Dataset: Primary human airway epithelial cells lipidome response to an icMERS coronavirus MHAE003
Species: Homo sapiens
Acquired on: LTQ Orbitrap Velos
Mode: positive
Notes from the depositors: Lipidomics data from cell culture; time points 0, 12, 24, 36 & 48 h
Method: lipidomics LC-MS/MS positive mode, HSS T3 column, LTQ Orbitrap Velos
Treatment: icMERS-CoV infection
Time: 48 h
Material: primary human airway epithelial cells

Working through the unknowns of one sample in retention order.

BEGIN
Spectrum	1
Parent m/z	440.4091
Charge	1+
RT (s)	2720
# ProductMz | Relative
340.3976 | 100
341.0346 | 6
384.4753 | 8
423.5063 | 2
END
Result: Composition C27H54NO3+; not identified further. A better scan would help confirm this. Some main peaks are unassigned, so the spectrum may be mixed.

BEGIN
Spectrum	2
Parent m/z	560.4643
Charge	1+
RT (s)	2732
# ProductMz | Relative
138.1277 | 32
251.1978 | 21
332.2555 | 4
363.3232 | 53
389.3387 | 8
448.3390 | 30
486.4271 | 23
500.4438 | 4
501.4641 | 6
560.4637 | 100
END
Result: Best ion formula, uncertain: C33H63NNaO4+.
Annotated peaks: 138.1277: C9H16N+; 251.1978: C14H28NaO2+; 332.2555: C19H35NNaO2+; 363.3232: C22H44NaO2+; 448.3390: C25H47NNaO4+; 500.4438: C31H59NNaO2+ (C2H4O2 lost); 501.4641: C32H62NaO2+ (CHNO2 lost); 560.4637: C33H63NNaO4+ precursor
Ranked candidates for C33H63NO4 [M+Na]+: CCCCCCCCCCCCCCCCCCCCCC(=O)OC1CC(C)(C)N(OC(C)=O)C(C)(C)C1 (in silico) 14%; other 86%

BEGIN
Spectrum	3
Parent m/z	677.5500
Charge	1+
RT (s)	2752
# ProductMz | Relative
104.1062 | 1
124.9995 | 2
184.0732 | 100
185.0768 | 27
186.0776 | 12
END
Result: Best ion formula, uncertain: C37H76N2O6P+. What was isolated is the M+2 isotope of that ion.

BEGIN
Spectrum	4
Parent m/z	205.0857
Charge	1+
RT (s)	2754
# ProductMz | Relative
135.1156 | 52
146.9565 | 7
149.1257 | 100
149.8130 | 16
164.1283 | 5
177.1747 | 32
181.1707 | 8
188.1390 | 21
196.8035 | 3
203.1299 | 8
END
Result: Best ion formula, uncertain: C12H13O3+. A better scan would help confirm this. Some main peaks are unassigned, so the spectrum may be mixed.

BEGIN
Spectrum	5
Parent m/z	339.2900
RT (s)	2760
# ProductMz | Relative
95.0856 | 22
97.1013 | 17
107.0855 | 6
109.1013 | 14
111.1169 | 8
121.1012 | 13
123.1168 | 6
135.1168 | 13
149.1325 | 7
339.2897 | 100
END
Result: C21H39O3+; most likely C21H40O4 as [M+H-H2O]+. No structure assigned.
Annotated peaks: 95.0856: C7H11+; 97.1013: C7H13+; 107.0855: C8H11+; 109.1013: C8H13+; 111.1169: C8H15+; 121.1012: C9H13+; 123.1168: C9H15+; 135.1168: C10H15+; 149.1325: C11H17+; 339.2897: C21H39O3+ precursor

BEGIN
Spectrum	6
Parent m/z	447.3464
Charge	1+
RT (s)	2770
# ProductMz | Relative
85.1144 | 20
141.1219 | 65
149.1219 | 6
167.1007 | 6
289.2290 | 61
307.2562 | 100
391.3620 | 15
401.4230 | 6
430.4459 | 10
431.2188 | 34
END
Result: Best ion formula, uncertain: C28H47O4+. A better scan would help confirm this. Some main peaks are unassigned, so the spectrum may be mixed.

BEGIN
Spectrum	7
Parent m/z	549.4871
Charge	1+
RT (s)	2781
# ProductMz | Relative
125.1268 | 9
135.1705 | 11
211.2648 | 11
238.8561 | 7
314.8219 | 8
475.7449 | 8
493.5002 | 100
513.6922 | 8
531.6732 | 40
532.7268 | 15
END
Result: Best ion formula, uncertain: C35H65O4+.
Annotated peaks: 493.5002: C33H65O2+ (C2O2 lost)

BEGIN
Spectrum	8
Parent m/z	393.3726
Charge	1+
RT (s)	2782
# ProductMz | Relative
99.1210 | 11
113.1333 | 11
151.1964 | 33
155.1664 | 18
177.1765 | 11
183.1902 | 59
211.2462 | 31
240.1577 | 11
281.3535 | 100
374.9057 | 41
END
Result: Best ion formula, uncertain: C26H49O2+. A better scan would help confirm this. Some main peaks are unassigned, so the spectrum may be mixed.

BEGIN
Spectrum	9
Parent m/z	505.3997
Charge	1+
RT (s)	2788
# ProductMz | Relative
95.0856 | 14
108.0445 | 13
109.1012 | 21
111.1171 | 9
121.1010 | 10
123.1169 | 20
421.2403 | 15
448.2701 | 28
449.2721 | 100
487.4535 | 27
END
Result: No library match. No confident formula. By mass alone: 123.1169 C9H15+, 121.1010 C9H13+, 111.1171 C8H15+, 109.1012 C8H13+, 95.0856 C7H11+.

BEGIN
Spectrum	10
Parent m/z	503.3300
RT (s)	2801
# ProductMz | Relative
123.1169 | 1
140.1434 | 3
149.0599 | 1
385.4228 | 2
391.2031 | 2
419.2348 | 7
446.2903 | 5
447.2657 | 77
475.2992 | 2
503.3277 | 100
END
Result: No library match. Ranked ion formulas (unconfirmed): C29H47N2O3S+ (83% of fragment height).

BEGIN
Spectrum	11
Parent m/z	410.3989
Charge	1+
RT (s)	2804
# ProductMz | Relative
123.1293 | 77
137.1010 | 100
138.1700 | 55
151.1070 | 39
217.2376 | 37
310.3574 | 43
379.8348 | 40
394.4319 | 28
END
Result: Best ion formula, uncertain: C26H52NO2+. A better scan would help confirm this. Some main peaks are unassigned, so the spectrum may be mixed.

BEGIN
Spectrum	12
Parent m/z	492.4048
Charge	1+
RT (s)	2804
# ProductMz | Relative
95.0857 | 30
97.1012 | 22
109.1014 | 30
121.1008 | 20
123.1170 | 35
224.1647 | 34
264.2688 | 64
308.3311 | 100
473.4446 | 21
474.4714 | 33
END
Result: Best ion formula, uncertain: C30H54NO4+.
Annotated peaks: 95.0857: C7H11+; 97.1012: C7H13+; 109.1014: C8H13+; 121.1008: C9H13+; 123.1170: C9H15+; 224.1647: C13H22NO2+; 264.2688: C18H34N+; 308.3311: C21H42N+

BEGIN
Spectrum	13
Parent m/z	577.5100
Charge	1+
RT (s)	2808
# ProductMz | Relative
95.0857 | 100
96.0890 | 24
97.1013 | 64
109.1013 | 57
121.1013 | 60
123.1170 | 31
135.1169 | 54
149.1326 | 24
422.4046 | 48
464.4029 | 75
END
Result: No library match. No confident formula. By mass alone: 149.1326 C11H17+, 135.1169 C10H15+, 123.1170 C9H15+, 121.1013 C9H13+, 109.1013 C8H13+, 97.1013 C7H13+, 95.0857 C7H11+.

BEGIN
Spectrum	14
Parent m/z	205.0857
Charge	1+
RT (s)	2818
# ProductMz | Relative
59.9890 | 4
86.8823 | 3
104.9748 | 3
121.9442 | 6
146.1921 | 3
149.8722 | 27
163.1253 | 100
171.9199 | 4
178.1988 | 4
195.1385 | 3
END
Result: Best ion formula, uncertain: C12H13O3+. A better scan would help confirm this. Some main peaks are unassigned, so the spectrum may be mixed.

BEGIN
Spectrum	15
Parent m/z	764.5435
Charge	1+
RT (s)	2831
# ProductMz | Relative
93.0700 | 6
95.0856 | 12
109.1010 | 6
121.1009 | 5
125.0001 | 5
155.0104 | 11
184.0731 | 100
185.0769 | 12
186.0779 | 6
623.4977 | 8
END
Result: Best ion formula, uncertain: C40H79NO10P+. A better scan would help confirm this.
Annotated peaks: 93.0700: C7H9+; 95.0856: C7H11+; 109.1010: C8H13+; 121.1009: C9H13+; 125.0001: C2H6O4P+; 155.0104: C3H8O5P+; 184.0731: C5H15NO4P+

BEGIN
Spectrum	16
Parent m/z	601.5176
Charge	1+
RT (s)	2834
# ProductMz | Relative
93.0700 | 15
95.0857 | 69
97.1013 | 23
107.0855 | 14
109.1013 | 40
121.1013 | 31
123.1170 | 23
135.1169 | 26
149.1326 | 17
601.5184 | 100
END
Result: C39H69O4+; most likely C39H70O5 as [M+H-H2O]+. No structure assigned.
Annotated peaks: 93.0700: C7H9+; 95.0857: C7H11+; 97.1013: C7H13+; 107.0855: C8H11+; 109.1013: C8H13+; 121.1013: C9H13+; 123.1170: C9H15+; 135.1169: C10H15+; 149.1326: C11H17+; 601.5184: C39H69O4+ precursor

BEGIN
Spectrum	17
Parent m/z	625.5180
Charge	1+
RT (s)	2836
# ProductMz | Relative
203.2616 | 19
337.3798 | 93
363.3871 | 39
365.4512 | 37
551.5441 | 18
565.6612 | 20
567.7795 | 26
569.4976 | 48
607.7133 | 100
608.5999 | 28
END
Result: Composition C41H69O4+; not identified further. A better scan would help confirm this.

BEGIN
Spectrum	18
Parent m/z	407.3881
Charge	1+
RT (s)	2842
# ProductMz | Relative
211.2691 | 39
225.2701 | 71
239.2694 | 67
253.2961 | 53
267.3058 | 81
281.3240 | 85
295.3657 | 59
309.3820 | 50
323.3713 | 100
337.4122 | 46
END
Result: Composition C27H51O2+; not identified further. A better scan would help confirm this. Some main peaks are unassigned, so the spectrum may be mixed.

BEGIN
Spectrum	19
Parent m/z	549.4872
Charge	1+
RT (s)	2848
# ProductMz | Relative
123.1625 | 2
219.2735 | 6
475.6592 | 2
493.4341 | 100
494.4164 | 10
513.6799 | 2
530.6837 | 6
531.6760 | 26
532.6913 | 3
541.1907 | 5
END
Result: Composition C35H65O4+; not identified further. A better scan would help confirm this. Some main peaks are unassigned, so the spectrum may be mixed.

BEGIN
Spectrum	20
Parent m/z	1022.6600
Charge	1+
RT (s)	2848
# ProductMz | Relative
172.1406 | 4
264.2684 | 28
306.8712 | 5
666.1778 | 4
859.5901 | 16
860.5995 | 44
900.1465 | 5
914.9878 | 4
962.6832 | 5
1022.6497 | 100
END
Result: C52H96NO18+; most likely C52H97NO19 as [M+H-H2O]+. No structure assigned.
Annotated peaks: 264.2684: C18H34N+; 859.5901: C50H83O11+
Ranked candidates for C52H95NO18 [M+H]+: CCCCCCC=CCCCCCCCC(=O)NC(COC1OC(CO)C(OC2OC(CO)C(OC3OC(CO)C(O)C(O)C3O)C(O)C2O)C(O)C1O)C(O)C=CCCCCCCCCCCCCC 8%; CCCCCCCCCCCCCCCCCCCCCCC=CCCC=CC(O)C(COC1OC(CO)C(OC2OC(CO)C(OC3OC(CO)C(O)C(O)C3O)C(O)C2O)C(O)C1O)NC(=O)CC 6%; iGb3Cer d18:1/16:1, CCCCCCC=CCCCCCCCC(=O)NC(COC1OC(CO)C(OC2OC(CO)C(O)C(OC3OC(CO)C(O)C(O)C3O)C2O)C(O)C1O)C(O)C=CCCCCCCCCCCCCC 6%; CCCCCCCCCCCCCCCCCCCCCC=CCCC=CC(O)C(COC1OC(CO)C(OC2OC(CO)C(OC3OC(CO)C(O)C(O)C3O)C(O)C2O)C(O)C1O)NC(=O)CCC 5%; CCCCCCCCCCCCCCCCC=CCCC=CC(O)C(COC1OC(CO)C(OC2OC(CO)C(OC3OC(CO)C(O)C(O)C3O)C(O)C2O)C(O)C1O)NC(=O)CCCCCCCC 4%; other 71%

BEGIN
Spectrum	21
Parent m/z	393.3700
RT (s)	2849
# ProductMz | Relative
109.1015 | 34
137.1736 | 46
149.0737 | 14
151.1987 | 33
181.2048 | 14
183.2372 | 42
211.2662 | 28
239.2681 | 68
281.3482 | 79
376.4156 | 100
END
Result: Best ion formula, uncertain: C26H49O2+. A better scan would help confirm this. Some main peaks are unassigned, so the spectrum may be mixed.

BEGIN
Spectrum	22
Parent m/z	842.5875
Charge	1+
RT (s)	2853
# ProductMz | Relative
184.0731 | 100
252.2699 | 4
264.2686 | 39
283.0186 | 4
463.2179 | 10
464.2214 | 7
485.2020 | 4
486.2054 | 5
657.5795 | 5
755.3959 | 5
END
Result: Best ion formula, uncertain: C46H85NO10P+. A better scan would help confirm this.
Annotated peaks: 184.0731: C5H15NO4P+; 264.2686: C18H34N+; 657.5795: C43H77O4+

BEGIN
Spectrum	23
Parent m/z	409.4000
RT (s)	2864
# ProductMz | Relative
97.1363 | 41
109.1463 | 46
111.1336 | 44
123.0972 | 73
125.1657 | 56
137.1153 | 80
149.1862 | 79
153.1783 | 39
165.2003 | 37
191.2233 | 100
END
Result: Composition C27H53O2+; not identified further. A better scan would help confirm this. Some main peaks are unassigned, so the spectrum may be mixed.

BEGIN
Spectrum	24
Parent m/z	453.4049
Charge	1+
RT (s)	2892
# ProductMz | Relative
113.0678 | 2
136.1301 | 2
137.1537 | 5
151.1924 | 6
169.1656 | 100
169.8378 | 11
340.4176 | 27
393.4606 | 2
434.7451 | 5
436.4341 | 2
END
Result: Composition C27H53N2O3+; not identified further. A better scan would help confirm this. Some main peaks are unassigned, so the spectrum may be mixed.

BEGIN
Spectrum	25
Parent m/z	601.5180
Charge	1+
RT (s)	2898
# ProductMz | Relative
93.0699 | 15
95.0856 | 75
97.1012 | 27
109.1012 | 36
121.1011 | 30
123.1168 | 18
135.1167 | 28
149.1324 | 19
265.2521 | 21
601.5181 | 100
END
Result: C39H69O4+; most likely C39H70O5 as [M+H-H2O]+. No structure assigned.
Annotated peaks: 93.0699: C7H9+; 95.0856: C7H11+; 97.1012: C7H13+; 109.1012: C8H13+; 121.1011: C9H13+; 123.1168: C9H15+; 135.1167: C10H15+; 149.1324: C11H17+; 265.2521: C18H33O+; 601.5181: C39H69O4+ precursor

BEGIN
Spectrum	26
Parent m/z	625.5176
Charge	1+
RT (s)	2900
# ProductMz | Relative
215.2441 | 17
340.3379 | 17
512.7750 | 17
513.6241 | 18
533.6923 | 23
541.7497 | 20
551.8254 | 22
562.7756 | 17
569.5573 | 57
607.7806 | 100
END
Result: Composition C41H69O4+; not identified further. A better scan would help confirm this.

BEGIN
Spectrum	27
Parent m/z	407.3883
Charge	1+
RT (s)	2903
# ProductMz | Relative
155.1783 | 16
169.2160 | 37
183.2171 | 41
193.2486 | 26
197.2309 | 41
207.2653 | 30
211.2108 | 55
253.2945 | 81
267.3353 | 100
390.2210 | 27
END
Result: Composition C27H51O2+; not identified further. A better scan would help confirm this. Some main peaks are unassigned, so the spectrum may be mixed.

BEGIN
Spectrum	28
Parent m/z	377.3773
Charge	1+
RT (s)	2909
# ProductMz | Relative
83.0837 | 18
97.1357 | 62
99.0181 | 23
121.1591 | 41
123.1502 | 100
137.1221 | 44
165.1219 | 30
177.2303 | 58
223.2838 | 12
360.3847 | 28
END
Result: Best ion formula, uncertain: C26H49O+. A better scan would help confirm this. Some main peaks are unassigned, so the spectrum may be mixed.

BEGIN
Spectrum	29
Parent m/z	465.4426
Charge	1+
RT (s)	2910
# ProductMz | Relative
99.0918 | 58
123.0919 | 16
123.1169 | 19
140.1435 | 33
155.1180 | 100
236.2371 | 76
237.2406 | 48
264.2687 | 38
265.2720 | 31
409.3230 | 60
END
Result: Best ion formula, uncertain: C29H57N2O2+. This ion alone may not settle the call.
Annotated peaks: 99.0918: C5H11N2+; 123.0919: C7H11N2+; 123.1169: C9H15+; 140.1435: C9H18N+; 155.1180: C8H15N2O+; 236.2371: C16H30N+; 264.2687: C18H34N+

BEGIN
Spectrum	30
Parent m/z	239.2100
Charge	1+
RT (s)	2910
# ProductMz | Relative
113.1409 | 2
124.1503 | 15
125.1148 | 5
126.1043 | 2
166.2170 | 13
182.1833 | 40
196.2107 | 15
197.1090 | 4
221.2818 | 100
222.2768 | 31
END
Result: Composition C14H27N2O+; not identified further. A better scan would help confirm this. Some main peaks are unassigned, so the spectrum may be mixed.

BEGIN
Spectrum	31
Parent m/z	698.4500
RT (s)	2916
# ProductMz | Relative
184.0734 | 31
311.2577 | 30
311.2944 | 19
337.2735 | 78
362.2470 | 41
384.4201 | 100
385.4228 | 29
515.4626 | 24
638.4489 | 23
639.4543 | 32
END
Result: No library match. No confident formula.

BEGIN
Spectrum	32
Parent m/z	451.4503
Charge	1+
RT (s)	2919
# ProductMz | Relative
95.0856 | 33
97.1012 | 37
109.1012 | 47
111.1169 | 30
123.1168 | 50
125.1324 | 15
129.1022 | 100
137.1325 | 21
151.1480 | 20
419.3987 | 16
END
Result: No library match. No confident formula. By mass alone: 151.1480 C11H19+, 137.1325 C10H17+, 125.1324 C9H17+, 123.1168 C9H15+, 111.1169 C8H15+, 109.1012 C8H13+, 97.1012 C7H13+, 95.0856 C7H11+.

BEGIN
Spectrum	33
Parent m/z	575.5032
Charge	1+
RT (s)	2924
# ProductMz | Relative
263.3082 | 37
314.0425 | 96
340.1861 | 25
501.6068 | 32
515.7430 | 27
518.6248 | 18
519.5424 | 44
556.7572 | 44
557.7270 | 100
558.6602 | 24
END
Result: Composition C37H67O4+; not identified further. A better scan would help confirm this.

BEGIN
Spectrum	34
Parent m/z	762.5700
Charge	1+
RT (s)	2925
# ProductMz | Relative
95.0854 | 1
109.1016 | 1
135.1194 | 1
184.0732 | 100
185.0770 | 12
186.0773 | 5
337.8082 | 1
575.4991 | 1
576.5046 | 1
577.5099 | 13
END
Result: A weak lead: PC 33:1;O, C41H80NO9P, [M+H]+.
Annotated peaks: 184.0732: C5H15NO4P+
